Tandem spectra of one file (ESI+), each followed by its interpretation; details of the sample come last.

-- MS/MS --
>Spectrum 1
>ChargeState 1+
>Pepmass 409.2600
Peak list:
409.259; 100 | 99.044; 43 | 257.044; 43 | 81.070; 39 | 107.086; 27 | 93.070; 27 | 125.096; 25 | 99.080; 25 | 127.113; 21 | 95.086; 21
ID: Ion C21H38NaO6+, likely [M+Na]+ of C21H38O6; structure open. This ion alone may not settle the call. Estimated probability 0.88. Retention 267 s.

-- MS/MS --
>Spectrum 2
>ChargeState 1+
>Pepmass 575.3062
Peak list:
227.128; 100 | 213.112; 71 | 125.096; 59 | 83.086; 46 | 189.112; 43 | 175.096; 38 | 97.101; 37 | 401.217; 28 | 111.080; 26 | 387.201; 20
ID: Peaks explained: 227.128 C12H19O4+, 213.112 C11H17O4+. Ion formula probably C28H47O12+. Retention 267 s.

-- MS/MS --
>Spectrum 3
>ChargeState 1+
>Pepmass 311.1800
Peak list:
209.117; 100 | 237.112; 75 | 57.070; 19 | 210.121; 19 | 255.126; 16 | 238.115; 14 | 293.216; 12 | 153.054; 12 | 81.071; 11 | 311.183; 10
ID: By mass alone: 81.071 C6H9+, 57.070 C4H9+. No confident formula. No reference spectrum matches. Retention 268 s.

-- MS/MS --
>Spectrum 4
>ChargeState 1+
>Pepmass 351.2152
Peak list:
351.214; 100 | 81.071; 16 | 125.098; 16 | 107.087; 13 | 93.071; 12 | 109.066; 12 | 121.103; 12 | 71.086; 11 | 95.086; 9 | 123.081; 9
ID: Assigned ions: 107.087 C8H11+, 93.071 C7H9+, 81.071 C6H9+. Ion formula probably C20H31O5+. Estimated probability 0.75. Retention 268 s.

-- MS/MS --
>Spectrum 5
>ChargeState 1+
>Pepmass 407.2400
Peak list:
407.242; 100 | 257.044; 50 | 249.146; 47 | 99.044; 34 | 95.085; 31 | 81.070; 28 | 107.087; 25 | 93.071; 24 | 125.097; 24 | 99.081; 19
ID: By mass alone: 125.097 C8H13O+, 107.087 C8H11+, 95.085 C7H11+, 93.071 C7H9+, 81.070 C6H9+. No confident formula. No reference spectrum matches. Retention 268 s.

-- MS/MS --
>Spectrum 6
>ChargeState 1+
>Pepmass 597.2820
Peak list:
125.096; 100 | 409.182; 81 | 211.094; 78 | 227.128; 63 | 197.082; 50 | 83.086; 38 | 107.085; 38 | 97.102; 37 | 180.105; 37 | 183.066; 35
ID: Ion formula probably C28H46NaO12+. Retention 268 s.

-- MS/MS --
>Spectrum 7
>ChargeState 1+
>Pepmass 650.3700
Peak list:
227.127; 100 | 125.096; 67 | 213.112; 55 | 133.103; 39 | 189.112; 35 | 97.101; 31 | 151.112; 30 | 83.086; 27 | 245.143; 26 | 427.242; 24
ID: By mass alone: 97.101 C7H13+, 83.086 C6H11+. No confident formula. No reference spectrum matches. Retention 268 s.

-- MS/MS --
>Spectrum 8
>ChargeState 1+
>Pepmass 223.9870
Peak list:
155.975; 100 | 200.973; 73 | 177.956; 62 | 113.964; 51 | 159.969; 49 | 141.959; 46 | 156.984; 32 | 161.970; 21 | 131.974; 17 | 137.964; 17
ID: Reads as inorganic or metal-containing ion. Estimated probability 0.80. Retention 269 s.

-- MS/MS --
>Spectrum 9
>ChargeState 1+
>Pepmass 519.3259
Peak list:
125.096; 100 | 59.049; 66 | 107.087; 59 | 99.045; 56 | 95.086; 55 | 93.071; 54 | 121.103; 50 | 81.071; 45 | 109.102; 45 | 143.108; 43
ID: Ion formula probably C25H47N2O9+. This ion alone may not settle the call. Estimated probability 0.51. Retention 269 s.

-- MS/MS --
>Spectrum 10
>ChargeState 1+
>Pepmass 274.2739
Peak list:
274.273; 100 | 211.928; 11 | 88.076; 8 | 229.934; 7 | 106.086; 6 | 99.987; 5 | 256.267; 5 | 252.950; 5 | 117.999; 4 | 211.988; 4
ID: Ion formula C16H36NO2+; adduct and structure open. Retention 269 s.

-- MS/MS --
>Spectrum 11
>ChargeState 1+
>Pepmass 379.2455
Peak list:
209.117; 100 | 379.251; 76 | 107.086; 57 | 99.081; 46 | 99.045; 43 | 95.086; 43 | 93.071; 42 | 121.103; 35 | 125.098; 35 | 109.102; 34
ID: Ion C22H35O5+, likely [M+H]+ of C22H34O5; structure open. Estimated probability 0.81. Retention 269 s.

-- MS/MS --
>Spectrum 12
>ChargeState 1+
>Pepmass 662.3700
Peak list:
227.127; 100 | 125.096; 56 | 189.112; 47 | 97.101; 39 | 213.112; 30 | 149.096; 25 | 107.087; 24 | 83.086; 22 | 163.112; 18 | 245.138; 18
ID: Ion formula probably C32H56NO13+. A better scan would help confirm this. Estimated probability 0.75. Retention 271 s.

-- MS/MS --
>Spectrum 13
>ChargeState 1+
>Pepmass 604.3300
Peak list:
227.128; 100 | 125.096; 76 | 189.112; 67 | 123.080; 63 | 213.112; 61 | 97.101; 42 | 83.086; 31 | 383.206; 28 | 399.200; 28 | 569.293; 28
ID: Neutral losses: H2O + NH3 to 569.293. Ion formula probably C29H50NO12+. This ion alone may not settle the call. Estimated probability 0.71. Retention 271 s.

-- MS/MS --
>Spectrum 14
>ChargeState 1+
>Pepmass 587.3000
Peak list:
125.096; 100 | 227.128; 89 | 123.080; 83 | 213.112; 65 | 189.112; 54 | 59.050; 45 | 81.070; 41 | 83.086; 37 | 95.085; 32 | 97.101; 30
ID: Main product ions: 227.128 C12H19O4+, 213.112 C11H17O4+, 125.096 C8H13O+, 123.080 C8H11O+. Ion C29H47O12+, likely [M+H]+ of C29H46O12; structure open. Estimated probability 0.76. Retention 271 s.

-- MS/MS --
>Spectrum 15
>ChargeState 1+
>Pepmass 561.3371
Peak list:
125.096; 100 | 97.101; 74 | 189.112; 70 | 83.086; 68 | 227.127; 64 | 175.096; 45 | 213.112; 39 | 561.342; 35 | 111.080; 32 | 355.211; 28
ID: By mass alone: 97.101 C7H13+, 83.086 C6H11+. Tentative formulas, best first: C32H49O8+, score 0.40; C27H49N2O10+, score 0.21. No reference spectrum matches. Retention 271 s.

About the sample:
Sample origin: Homo sapiens
Acquired on: Q Exactive
Study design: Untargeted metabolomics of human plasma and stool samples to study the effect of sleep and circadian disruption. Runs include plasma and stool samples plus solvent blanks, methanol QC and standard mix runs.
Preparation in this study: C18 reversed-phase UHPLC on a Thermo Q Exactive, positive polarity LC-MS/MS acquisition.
Material: feces
Method: C18 RP-UHPLC, positive mode, Q Exactive
Study: ONR HumanStudy
Tags: Sleep
Accession: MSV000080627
